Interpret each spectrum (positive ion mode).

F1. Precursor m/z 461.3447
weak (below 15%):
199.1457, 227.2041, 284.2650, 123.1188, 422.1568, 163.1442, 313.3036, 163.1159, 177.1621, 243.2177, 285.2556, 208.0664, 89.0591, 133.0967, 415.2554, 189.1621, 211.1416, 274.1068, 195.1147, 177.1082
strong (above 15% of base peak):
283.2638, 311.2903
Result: Best ion formula, uncertain: C25H49O7+. This scan alone may not settle the call. tR 480 s.

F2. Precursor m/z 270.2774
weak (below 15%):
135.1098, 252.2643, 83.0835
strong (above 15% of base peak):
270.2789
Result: Precursor loses H2O to 252.2643. Peaks explained: 252.2643 C17H34N+, 83.0835 C6H11+. Best ion formula, uncertain: C17H36NO+. tR 485 s.

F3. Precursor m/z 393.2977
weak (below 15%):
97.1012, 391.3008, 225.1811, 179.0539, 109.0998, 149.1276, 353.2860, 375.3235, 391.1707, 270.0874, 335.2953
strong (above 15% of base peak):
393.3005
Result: Best ion formula, uncertain: C22H42NaO4+. This ion alone may not settle the call. tR 467 s.

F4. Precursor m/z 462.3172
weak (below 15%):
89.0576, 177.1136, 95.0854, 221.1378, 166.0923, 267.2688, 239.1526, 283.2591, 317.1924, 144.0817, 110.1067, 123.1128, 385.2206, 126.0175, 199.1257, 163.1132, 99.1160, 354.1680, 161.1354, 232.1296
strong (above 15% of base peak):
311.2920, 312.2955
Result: Best ion formula, uncertain: C27H44NO5+. This scan alone may not settle the call. tR 476 s.

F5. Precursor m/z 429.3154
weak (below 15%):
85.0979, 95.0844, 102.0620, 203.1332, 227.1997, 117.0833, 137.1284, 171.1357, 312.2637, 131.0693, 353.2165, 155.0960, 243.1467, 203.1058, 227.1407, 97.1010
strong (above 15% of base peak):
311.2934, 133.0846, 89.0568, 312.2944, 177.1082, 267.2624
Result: Best ion formula, uncertain: C26H41N2O3+. This scan alone may not settle the call. tR 476 s.

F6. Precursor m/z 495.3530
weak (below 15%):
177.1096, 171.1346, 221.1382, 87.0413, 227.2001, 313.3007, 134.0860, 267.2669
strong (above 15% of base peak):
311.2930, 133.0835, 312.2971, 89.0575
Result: Best ion formula, uncertain: C24H52N2O6P+. This scan alone may not settle the call. tR 473 s.

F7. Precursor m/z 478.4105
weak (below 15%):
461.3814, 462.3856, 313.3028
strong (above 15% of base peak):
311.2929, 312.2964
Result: The ion is C26H56NO6+. Some main peaks are unassigned, so the spectrum may be mixed. tR 490 s.

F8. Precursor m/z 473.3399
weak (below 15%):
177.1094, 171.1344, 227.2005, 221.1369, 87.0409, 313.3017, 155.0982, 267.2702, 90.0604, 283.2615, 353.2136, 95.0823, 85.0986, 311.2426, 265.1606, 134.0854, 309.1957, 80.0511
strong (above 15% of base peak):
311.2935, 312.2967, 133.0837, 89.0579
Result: [M+Na]+ of C31H46O2; a weak lead is Phylloquinone, CC(=CCC1=C(C)C(=O)c2ccccc2C1=O)CCCC(C)CCCC(C)CCCC(C)C or something close to it. This scan alone may not settle the call. tR 475 s.
Structure candidates for C31H46O2 [M+Na]+, most likely first: 0.54 Phylloquinone, CC(=CCC1=C(C)C(=O)c2ccccc2C1=O)CCCC(C)CCCC(C)CCCC(C)C; 0.46 not listed

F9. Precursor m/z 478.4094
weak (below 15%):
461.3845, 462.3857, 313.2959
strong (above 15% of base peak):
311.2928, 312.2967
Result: The ion is C26H56NO6+. Some main peaks are unassigned, so the spectrum may be mixed. tR 489 s.

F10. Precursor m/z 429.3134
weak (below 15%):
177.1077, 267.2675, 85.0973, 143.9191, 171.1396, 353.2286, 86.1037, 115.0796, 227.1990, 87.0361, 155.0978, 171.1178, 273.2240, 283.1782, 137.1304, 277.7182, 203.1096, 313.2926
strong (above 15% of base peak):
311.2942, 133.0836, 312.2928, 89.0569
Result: Best ion formula, uncertain: C26H41N2O3+. This scan alone may not settle the call. tR 477 s.

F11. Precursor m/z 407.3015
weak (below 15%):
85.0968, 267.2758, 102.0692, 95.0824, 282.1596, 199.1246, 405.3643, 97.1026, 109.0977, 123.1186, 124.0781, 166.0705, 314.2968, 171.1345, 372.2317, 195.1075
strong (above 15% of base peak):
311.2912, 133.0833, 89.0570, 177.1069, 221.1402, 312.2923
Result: Best ion formula, uncertain: C21H43O7+. This scan alone may not settle the call. Some main peaks are unassigned, so the spectrum may be mixed. tR 478 s.

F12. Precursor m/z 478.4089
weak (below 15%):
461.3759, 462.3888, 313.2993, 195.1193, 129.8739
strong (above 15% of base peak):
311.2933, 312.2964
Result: The ion is C26H56NO6+. Some main peaks are unassigned, so the spectrum may be mixed. tR 488 s.

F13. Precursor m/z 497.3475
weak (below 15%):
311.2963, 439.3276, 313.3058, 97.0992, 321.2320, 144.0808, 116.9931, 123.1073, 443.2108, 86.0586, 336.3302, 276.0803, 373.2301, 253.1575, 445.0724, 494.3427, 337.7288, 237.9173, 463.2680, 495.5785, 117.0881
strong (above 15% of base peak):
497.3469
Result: Best ion formula, uncertain: C26H50NaO7+. This ion alone may not settle the call. tR 482 s.

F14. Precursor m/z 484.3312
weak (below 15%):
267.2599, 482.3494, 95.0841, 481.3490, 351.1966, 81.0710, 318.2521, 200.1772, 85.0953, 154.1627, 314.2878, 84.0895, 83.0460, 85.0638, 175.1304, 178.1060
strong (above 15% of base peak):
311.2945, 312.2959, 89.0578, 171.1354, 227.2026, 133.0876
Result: Low-mass fragments fit 89.0578 C4H9O2+, 81.0710 C6H9+. Commonly read as 89.0578 (polyethylene glycol unit), though other structures fit. tR 473 s.

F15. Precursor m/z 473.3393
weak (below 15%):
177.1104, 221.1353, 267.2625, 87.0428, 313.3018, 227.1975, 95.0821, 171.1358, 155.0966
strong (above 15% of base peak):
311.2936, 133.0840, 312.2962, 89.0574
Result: [M+Na]+ of C31H46O2; a weak lead is Phylloquinone, CC(=CCC1=C(C)C(=O)c2ccccc2C1=O)CCCC(C)CCCC(C)CCCC(C)C or something close to it. This scan alone may not settle the call. tR 475 s.
Structure candidates for C31H46O2 [M+Na]+, most likely first: 0.54 Phylloquinone, CC(=CCC1=C(C)C(=O)c2ccccc2C1=O)CCCC(C)CCCC(C)CCCC(C)C; 0.46 not listed

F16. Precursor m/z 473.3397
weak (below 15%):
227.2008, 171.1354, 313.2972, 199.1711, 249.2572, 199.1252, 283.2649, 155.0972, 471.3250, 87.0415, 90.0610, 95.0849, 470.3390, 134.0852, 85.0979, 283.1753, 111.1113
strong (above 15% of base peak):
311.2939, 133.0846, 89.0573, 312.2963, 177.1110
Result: [M+Na]+ of C31H46O2; a weak lead is Phylloquinone, CC(=CCC1=C(C)C(=O)c2ccccc2C1=O)CCCC(C)CCCC(C)CCCC(C)C or something close to it. This scan alone may not settle the call. tR 474 s.
Structure candidates for C31H46O2 [M+Na]+, most likely first: 0.54 Phylloquinone, CC(=CCC1=C(C)C(=O)c2ccccc2C1=O)CCCC(C)CCCC(C)CCCC(C)C; 0.46 not listed

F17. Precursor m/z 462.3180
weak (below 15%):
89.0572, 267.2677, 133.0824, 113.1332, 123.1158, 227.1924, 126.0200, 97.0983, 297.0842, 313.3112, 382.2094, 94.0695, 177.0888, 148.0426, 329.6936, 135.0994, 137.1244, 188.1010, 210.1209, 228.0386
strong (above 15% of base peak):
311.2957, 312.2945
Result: Best ion formula, uncertain: C27H44NO5+. This scan alone may not settle the call. tR 476 s.
Structure candidates for C27H40O5 [M+NH4]+, most likely first: 0.07 Nummularogenin, CC1CCC2(OC1)OC1CC3C4CCC5CC(O)C(=O)CC5(C)C4CC(=O)C3(C)C1C2C; 0.06 CC1CCC2(OC1)OC1CC3C4CCC5CC(O)CCC5(C)C4C(=O)C(=O)C3(C)C1C2C; 0.05 Kammogenin, CC1CCC2(OC1)OC1CC3C4CC=C5CC(O)C(O)CC5(C)C4CC(=O)C3(C)C1C2C; 0.03 CC1COC2(OC3CC4C5CCC6CC(O)CCC6(C)C5CC(=O)C4(C)C3C2C)C(=O)C1; 0.79 not listed

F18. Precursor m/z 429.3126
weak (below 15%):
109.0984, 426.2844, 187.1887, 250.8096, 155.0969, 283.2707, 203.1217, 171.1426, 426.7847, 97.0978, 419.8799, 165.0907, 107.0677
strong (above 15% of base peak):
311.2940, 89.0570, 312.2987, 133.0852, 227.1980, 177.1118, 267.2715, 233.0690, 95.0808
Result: Best ion formula, uncertain: C26H41N2O3+. This scan alone may not settle the call. tR 479 s.

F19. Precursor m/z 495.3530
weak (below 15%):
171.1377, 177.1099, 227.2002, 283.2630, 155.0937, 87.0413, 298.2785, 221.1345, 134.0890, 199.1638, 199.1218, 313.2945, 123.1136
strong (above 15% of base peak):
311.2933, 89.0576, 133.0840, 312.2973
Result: Best ion formula, uncertain: C24H52N2O6P+. This scan alone may not settle the call. tR 472 s.

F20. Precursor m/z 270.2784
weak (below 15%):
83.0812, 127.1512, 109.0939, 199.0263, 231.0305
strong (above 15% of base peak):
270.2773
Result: Best ion formula, uncertain: C17H36NO+. This scan alone may not settle the call. tR 486 s.

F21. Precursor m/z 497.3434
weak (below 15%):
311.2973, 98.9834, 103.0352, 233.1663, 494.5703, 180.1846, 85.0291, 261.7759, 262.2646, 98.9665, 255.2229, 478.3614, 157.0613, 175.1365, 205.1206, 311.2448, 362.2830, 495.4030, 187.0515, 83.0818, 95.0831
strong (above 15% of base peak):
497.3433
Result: Best ion formula, uncertain: C28H49O7+. This scan alone may not settle the call. tR 483 s.

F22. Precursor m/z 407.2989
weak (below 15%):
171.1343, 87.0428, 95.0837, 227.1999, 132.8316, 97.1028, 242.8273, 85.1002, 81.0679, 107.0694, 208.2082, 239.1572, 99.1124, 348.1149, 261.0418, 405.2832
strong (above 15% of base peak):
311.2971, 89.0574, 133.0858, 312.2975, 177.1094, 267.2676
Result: Likely formula C21H42O7 ([M+H]+, ion C21H43O7+). This scan alone may not settle the call. tR 479 s.

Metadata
Sample origin: Homo sapiens
MS platform: maXis impact HD
Run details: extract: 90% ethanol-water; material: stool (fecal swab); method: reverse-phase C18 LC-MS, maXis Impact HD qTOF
Study: American Gut Phase 1 - Metabolomics
MassIVE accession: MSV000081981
